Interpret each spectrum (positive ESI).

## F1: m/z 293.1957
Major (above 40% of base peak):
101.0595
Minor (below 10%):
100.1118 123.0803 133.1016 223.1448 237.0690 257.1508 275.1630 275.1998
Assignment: The ion is C14H29O6+. A better scan would help confirm this. Confidence 0.96. RT 185 s.
Peaks: 101.0595: C5H9O2+ loss of C9H20O4

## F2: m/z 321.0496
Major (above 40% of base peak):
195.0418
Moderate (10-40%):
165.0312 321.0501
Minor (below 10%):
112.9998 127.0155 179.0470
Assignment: Candidate ion formulas, none certain: C8H19O9P2+ (100% of fragment height); C14H15ClNaO5+ (100% of fragment height). Top candidate: [M+H]+ of C8H18O9P2. Assuming C8H19O9P2+: peaks explained: 195.0418 C6H12O5P+, 165.0312 C5H10O4P+, 127.0155 C2H8O4P+. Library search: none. RT 136 s.

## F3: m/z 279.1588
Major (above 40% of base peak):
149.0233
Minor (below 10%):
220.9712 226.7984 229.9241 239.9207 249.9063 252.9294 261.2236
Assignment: C16H23O4+; most likely C16H22O4 as [M+H]+. No structure assigned. A better scan would help confirm this. Confidence 0.79. RT 59 s.
Peaks: 149.0233: C8H5O3+ loss of C8H18O
Candidates, with the chance of each: Dibutyl phthalate, CCCCOC(=O)c1ccccc1C(=O)OCCCC as [M+H]+ 14%; CCC1C(=O)OC2OC3(C)CCC4C(C)CCC1C24OO3 as [M+H-H2O]+ 3%; not listed 83%

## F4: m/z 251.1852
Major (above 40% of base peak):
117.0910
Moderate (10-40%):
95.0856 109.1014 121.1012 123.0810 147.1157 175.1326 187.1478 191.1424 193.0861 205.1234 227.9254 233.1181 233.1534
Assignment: By mass alone: 117.0910 C6H13O2+. No confident formula. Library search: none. RT 174 s.

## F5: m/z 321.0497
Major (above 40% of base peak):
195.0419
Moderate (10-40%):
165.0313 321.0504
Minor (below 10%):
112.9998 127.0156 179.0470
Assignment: Candidate ion formulas, none certain: C8H19O9P2+ (100% of fragment height). Top candidate: [M+H]+ of C8H18O9P2. Assuming C8H19O9P2+: fragments: 195.0419 C6H12O5P+, 165.0313 C5H10O4P+, 127.0156 C2H8O4P+. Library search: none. RT 158 s.

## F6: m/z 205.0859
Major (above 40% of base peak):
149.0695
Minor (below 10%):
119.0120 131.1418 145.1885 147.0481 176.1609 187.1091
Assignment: Tentative composition C12H13O3+. A better scan would help confirm this. Some main peaks are unassigned, so the spectrum may be mixed. RT 89 s.

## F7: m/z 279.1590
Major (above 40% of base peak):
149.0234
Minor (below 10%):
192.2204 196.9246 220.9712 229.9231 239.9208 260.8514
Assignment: C16H23O4+; most likely C16H22O4 as [M+H]+. No structure assigned. Class: Benzene and substituted derivatives. Confidence 0.92. RT 92 s.
Peaks: 149.0234: C8H5O3+ loss of C8H18O
Candidates for C16H22O4 [M+H]+, with the chance of each: Dibutyl phthalate, CCCCOC(=O)c1ccccc1C(=O)OCCCC 30%; Diisobutyl phthalate, CC(C)COC(=O)c1ccccc1C(=O)OCC(C)C 8%; MEHP, CCCCC(CC)COC(=O)c1ccccc1C(=O)O 5%; Octyl hydrogen phthalate, CCCCCCCCOC(=O)c1ccccc1C(=O)O 5%; not listed 52%

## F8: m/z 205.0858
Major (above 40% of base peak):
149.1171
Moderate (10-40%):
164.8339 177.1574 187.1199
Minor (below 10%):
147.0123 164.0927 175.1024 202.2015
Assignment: Tentative composition C12H13O3+. A better scan would help confirm this. Some main peaks are unassigned, so the spectrum may be mixed. RT 100 s.

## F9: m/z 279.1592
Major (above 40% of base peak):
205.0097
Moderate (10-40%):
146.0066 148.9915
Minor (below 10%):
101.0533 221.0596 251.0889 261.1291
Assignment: Tentative composition C16H23O4+. A better scan would help confirm this. Some main peaks are unassigned, so the spectrum may be mixed. RT 170 s.

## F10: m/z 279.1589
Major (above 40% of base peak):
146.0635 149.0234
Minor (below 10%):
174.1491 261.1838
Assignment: C16H23O4+; most likely C16H22O4 as [M+H]+. No structure assigned. Class: Benzene and substituted derivatives. A better scan would help confirm this. Confidence 0.92. RT 190 s.
Peaks: 149.0234: C8H5O3+ loss of C8H18O
Candidates for C16H22O4 [M+H]+, with the chance of each: Dibutyl phthalate, CCCCOC(=O)c1ccccc1C(=O)OCCCC 30%; Diisobutyl phthalate, CC(C)COC(=O)c1ccccc1C(=O)OCC(C)C 6%; MEHP, CCCCC(CC)COC(=O)c1ccccc1C(=O)O 4%; not listed 60%

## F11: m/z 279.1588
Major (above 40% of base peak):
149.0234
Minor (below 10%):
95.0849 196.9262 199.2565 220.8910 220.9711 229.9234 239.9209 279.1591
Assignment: C16H23O4+; most likely C16H22O4 as [M+H]+. No structure assigned. Class: Benzene and substituted derivatives. Confidence 0.91. RT 82 s.
Peaks: 279.1591: C16H23O4+ (precursor); 149.0234: C8H5O3+ loss of C8H18O
Candidates for C16H22O4 [M+H]+, with the chance of each: Dibutyl phthalate, CCCCOC(=O)c1ccccc1C(=O)OCCCC 30%; Diisobutyl phthalate, CC(C)COC(=O)c1ccccc1C(=O)OCC(C)C 8%; MEHP, CCCCC(CC)COC(=O)c1ccccc1C(=O)O 5%; Octyl hydrogen phthalate, CCCCCCCCOC(=O)c1ccccc1C(=O)O 5%; not listed 52%

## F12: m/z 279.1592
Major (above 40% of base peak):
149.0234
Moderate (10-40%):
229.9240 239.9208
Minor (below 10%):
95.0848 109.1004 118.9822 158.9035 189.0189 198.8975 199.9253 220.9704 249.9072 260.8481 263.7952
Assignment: C16H23O4+; most likely C16H22O4 as [M+H]+. No structure assigned. A better scan would help confirm this. Confidence 0.79. RT 4 s.
Peaks: 149.0234: C8H5O3+ loss of C8H18O
Candidates for C16H22O4 [M+H]+, with the chance of each: Dibutyl phthalate, CCCCOC(=O)c1ccccc1C(=O)OCCCC 26%; not listed 74%

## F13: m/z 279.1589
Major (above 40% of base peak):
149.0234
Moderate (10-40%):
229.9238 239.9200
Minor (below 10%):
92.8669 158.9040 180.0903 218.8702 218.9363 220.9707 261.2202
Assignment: C16H23O4+; most likely C16H22O4 as [M+H]+. No structure assigned. Class: Benzene and substituted derivatives. A better scan would help confirm this. Confidence 0.84. RT 48 s.
Peaks: 149.0234: C8H5O3+ loss of C8H18O

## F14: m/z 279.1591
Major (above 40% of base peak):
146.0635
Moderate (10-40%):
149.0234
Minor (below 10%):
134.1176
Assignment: The ion is C16H23O4+. A better scan would help confirm this. Some main peaks are unassigned, so the spectrum may be mixed. RT 180 s.

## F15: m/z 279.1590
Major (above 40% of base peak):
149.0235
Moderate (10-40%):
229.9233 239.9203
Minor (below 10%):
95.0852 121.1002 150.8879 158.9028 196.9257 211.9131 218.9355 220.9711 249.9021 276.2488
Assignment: The ion is C16H23O4+. Class: Benzene and substituted derivatives. A better scan would help confirm this. Confidence 0.97. RT 37 s.
Peaks: 149.0235: C8H5O3+ loss of C8H18O

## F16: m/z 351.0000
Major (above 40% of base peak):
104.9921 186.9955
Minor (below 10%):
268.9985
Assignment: Probably not a sample metabolite as such: salt cluster ion, C8H12O8Na5+. Confidence 0.97. RT 151 s.

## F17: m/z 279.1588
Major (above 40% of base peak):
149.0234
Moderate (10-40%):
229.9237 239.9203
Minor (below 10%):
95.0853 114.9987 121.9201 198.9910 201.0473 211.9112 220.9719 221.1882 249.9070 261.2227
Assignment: C16H23O4+; most likely C16H22O4 as [M+H]+. No structure assigned. Class: Benzene and substituted derivatives. A better scan would help confirm this. Confidence 0.80. RT 15 s.
Peaks: 149.0234: C8H5O3+ loss of C8H18O

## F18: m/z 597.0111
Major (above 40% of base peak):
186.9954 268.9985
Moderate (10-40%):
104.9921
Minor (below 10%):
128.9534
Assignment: Probably not a sample metabolite as such: salt cluster ion, C14H21O14Na8+. Confidence 0.94. RT 162 s.

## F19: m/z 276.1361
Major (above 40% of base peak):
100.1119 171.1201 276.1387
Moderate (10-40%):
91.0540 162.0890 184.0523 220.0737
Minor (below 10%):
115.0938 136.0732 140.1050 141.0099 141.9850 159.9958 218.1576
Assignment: Precursor loses C4H8 to 220.0737. By mass alone: 100.1119 C6H14N+, 91.0540 C7H7+. No confident formula. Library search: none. RT 171 s.

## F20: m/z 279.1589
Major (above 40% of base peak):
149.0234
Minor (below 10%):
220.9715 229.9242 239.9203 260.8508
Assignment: C16H23O4+; most likely C16H22O4 as [M+H]+. No structure assigned. Class: Benzene and substituted derivatives. Confidence 0.92. RT 115 s.
Peaks: 149.0234: C8H5O3+ loss of C8H18O
Candidates for C16H22O4 [M+H]+, with the chance of each: Dibutyl phthalate, CCCCOC(=O)c1ccccc1C(=O)OCCCC 30%; Diisobutyl phthalate, CC(C)COC(=O)c1ccccc1C(=O)OCC(C)C 8%; MEHP, CCCCC(CC)COC(=O)c1ccccc1C(=O)O 5%; Octyl hydrogen phthalate, CCCCCCCCOC(=O)c1ccccc1C(=O)O 5%; not listed 52%

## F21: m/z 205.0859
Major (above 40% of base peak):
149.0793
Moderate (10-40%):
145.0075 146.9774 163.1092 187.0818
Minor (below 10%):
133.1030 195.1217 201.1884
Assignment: Tentative composition C12H13O3+. A better scan would help confirm this. Some main peaks are unassigned, so the spectrum may be mixed. RT 44 s.

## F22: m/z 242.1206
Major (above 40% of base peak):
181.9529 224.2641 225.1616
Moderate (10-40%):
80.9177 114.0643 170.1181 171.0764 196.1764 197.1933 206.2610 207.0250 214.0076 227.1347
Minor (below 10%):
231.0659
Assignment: By mass alone: 170.1181 C9H16NO2+. No confident formula. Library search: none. RT 112 s.

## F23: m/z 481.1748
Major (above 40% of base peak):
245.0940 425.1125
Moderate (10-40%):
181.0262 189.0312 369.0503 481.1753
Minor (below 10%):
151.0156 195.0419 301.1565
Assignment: Precursor loses C4H8 to 425.1125. Candidate ion formulas, none certain: C20H35O9P2+ (100% of fragment height). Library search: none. RT 175 s.

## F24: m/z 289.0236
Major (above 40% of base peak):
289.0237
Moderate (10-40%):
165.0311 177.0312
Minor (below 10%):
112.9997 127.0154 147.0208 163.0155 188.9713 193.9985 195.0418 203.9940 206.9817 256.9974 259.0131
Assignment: [M+H]+ of C7H14O8P2, probably COP1(=O)OCC2(CO1)COP(=O)(OC)OC2. Confidence 0.78. RT 141 s.
Peaks: 289.0237: C7H15O8P2+ (precursor); 259.0131: C6H13O7P2+ loss of CH2O; 256.9974: C6H11O7P2+ loss of CH4O; 206.9817: C2H9O7P2+ loss of C5H6O; 195.0418: C6H12O5P+ loss of CH3O3P; 188.9713: C2H7O6P2+ loss of C5H8O2; 177.0312: C6H10O4P+ loss of CH5O4P; 165.0311: C5H10O4P+ loss of C2H5O4P; 163.0155: C5H8O4P+ loss of C2H7O4P; 147.0208: C5H8O3P+ loss of C2H7O5P; 127.0154: C2H8O4P+ loss of C5H7O4P; 112.9997: CH6O4P+ loss of C6H9O4P
Candidates for C7H14O8P2 [M+H]+, with the chance of each: COP1(=O)OCC2(CO1)COP(=O)(OC)OC2 78%; not listed 22%

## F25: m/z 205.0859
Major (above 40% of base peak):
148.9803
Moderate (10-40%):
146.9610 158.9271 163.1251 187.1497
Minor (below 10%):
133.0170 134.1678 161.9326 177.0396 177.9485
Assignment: Tentative composition C12H13O3+. A better scan would help confirm this. Some main peaks are unassigned, so the spectrum may be mixed. RT 66 s.

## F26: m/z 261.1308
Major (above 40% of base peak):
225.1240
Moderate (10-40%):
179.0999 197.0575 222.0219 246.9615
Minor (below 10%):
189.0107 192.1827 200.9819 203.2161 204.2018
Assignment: Tentative composition C10H22NaO6+. This ion alone may not settle the call. RT 150 s.

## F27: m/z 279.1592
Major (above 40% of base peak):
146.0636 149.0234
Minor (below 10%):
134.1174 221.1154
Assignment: The ion is C16H23O4+. A better scan would help confirm this. RT 170 s.

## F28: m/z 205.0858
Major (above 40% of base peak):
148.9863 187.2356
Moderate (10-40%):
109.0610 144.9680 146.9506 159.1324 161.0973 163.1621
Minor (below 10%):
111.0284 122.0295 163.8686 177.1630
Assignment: Tentative composition C12H13O3+. A better scan would help confirm this. Some main peaks are unassigned, so the spectrum may be mixed. RT 32 s.

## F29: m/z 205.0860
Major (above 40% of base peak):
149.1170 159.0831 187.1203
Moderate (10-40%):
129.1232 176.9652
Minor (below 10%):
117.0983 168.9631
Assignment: Tentative composition C12H13O3+. A better scan would help confirm this. Some main peaks are unassigned, so the spectrum may be mixed. RT 78 s.

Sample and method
Source: Homo sapiens
Instrument: LTQ Velos ETD
Preparation in this study: Modified Folch (MPLEx) extraction of 200 µL CSF; lipids reconstituted in methanol, CSH C18 UPLC, Velos-ETD Orbitrap, positive mode, HCD and CID fragmentation.
This injection: material: cerebrospinal fluid; clinical group: reference population (no known metabolic disease); method: lipidomics LC-MS/MS positive mode
Project: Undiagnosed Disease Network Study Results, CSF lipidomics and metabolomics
